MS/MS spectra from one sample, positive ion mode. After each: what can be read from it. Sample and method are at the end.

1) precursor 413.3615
265.2534|100 (C18H33O+ (C7H16O3 lost))
131.1052|57
109.1023|20
111.0812|17 (C7H11O+)
85.0963|15
137.0591|13 (C8H9O2+)
167.1440|13 (C11H19O+)
145.0997|13
83.0864|12 (C6H11+)
119.0828|12
ID: Best ion formula, uncertain: C25H49O4+. Eluted at 7.4 min.

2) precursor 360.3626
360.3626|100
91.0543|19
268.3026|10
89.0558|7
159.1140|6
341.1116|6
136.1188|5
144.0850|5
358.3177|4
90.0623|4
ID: Likely Cetalkonium, CCCCCCCCCCCCCCCC[N+](C)(C)Cc1ccccc1 or a close isomer (C25H46N, [M]+). Eluted at 7.4 min.

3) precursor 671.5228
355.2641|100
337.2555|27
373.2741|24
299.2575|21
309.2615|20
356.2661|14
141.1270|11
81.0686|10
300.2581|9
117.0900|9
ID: No confident formula. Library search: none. Eluted at 7.5 min.

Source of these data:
Sample origin: Homo sapiens
Instrument: maXis
Material: feces (swab extract)
Extract: 90% ethanol
Title: AMG 500 09202016
Tags: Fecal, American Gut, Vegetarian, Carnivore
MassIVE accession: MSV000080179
